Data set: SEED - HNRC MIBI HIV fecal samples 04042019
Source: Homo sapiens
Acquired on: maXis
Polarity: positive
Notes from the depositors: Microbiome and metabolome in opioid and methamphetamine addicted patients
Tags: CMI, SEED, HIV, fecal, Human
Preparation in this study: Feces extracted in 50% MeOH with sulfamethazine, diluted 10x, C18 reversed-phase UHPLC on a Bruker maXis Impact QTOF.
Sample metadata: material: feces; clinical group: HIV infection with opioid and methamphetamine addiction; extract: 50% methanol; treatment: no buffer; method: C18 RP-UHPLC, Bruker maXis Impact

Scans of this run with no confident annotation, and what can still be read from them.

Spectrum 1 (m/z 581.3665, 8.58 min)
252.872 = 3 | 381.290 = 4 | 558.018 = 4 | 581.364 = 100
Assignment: The ion is C30H54NaO9+. This ion alone may not settle the call.

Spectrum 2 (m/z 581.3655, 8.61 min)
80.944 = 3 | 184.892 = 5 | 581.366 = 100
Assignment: The ion is C30H54NaO9+. This ion alone may not settle the call.

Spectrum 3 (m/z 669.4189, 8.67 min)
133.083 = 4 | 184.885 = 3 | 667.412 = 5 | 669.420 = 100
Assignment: The ion is C34H62NaO11+. This ion alone may not settle the call.

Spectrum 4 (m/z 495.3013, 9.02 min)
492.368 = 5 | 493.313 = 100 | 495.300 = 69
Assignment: Best ion formula, uncertain: C33H39N2O2+. This scan alone may not settle the call. Some main peaks are unassigned, so the spectrum may be mixed.

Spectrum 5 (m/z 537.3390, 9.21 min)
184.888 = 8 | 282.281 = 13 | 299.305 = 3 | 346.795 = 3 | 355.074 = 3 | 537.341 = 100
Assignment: The ion is C28H50NaO8+. This ion alone may not settle the call.

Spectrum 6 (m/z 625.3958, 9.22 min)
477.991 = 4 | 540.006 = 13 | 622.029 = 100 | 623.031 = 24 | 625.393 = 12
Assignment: Best ion formula, uncertain: C32H58NaO10+. This ion alone may not settle the call. Some main peaks are unassigned, so the spectrum may be mixed.

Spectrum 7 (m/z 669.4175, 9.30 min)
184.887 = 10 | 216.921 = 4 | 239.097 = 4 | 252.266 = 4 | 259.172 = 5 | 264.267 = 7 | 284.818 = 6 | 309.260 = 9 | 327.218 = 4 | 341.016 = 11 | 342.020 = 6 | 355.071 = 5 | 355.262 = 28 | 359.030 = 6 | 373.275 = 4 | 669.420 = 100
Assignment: Best ion formula, uncertain: C34H62NaO11+. This ion alone may not settle the call.

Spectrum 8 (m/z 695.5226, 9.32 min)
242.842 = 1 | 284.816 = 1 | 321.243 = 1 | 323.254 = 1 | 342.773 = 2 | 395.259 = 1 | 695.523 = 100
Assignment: Best ion formula, uncertain: C42H72NaO6+. This scan alone may not settle the call.

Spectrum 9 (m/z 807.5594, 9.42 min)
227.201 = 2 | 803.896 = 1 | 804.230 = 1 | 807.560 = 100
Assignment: [M+Na]+ of C44H80O11; a weak lead is CCCCCCCCCCCC(=O)OCCOCCOCCOCCOCCOCCOCCOCCOCCOc1ccc(CCCCCCCC)cc1 or something close to it. This ion alone may not settle the call. Estimated probability 0.70.
Assigned peaks: m/z 807.560 C44H80NaO11+ precursor | m/z 227.201 C14H27O2+

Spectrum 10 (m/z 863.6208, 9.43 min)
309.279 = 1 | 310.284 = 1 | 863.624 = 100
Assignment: Best ion formula, uncertain: C46H88NO13+. The selected precursor is its M+1 isotope peak. Estimated probability 0.58.

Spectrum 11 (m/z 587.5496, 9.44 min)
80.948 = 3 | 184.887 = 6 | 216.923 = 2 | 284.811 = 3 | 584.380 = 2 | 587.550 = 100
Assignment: The ion is C36H72N2NaO2+. This ion alone may not settle the call.

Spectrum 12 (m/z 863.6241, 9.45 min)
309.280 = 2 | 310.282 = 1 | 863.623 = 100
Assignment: Best ion formula, uncertain: C46H88NO13+. The selected precursor is its M+1 isotope peak. Estimated probability 0.79.

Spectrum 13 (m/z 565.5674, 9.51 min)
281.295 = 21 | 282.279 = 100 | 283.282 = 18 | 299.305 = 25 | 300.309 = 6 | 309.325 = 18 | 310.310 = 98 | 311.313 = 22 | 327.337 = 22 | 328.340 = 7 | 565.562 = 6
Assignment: [M+H]+ of C36H72N2O2; probably N-[2-(hexadecanoylamino)ethyl]octadecanamide, CCCCCCCCCCCCCCCCCC(=O)NCCNC(=O)CCCCCCCCCCCCCCC or a near isomer. Estimated probability 0.73.
Assigned peaks: m/z 565.562 C36H73N2O2+ precursor | m/z 327.337 C20H43N2O+ | m/z 310.310 C20H40NO+ | m/z 309.325 C20H41N2+ | m/z 299.305 C18H39N2O+ | m/z 282.279 C18H36NO+ | m/z 281.295 C18H37N2+
Ranked candidates for C36H72N2O2 [M+H]+: 73% N-[2-(hexadecanoylamino)ethyl]octadecanamide, CCCCCCCCCCCCCCCCCC(=O)NCCNC(=O)CCCCCCCCCCCCCCC | 27% not listed

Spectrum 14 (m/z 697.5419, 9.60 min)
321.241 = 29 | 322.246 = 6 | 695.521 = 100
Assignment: Best ion formula, uncertain: C42H74NaO6+.

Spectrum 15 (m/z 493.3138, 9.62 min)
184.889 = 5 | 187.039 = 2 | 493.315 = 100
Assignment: The ion is C26H46NaO7+. This ion alone may not settle the call.

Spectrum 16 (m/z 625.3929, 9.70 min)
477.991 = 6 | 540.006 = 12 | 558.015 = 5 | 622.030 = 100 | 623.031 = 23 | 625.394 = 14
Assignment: The ion is C32H58NaO10+. This ion alone may not settle the call. Some main peaks are unassigned, so the spectrum may be mixed.

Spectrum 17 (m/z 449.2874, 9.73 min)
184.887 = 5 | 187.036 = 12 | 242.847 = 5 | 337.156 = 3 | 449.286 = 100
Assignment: The ion is C24H42NaO6+. This ion alone may not settle the call.

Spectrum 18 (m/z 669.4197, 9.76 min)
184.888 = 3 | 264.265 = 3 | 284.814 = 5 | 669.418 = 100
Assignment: Best ion formula, uncertain: C34H62NaO11+. This ion alone may not settle the call.

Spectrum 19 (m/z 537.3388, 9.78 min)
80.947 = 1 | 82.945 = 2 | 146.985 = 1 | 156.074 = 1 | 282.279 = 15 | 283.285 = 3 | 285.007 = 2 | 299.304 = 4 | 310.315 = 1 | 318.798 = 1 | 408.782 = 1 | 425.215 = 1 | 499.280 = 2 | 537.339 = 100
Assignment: Best ion formula, uncertain: C28H50NaO8+. This ion alone may not settle the call.

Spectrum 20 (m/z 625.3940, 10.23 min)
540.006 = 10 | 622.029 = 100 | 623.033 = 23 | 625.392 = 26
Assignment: Best ion formula, uncertain: C34H57O10+. This spectrum alone may not be enough to confirm it. Some main peaks are unassigned, so the spectrum may be mixed.

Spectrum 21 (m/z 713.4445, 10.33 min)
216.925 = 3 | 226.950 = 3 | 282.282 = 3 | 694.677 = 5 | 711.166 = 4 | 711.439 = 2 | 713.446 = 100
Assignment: Best ion formula, uncertain: C36H66NaO12+. This ion alone may not settle the call.

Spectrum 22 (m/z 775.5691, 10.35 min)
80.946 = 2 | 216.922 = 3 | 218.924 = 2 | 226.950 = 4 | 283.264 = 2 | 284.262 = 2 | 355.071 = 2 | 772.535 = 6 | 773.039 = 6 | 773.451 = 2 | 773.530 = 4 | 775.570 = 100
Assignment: Best ion formula, uncertain: C44H80NaO9+. This ion alone may not settle the call.
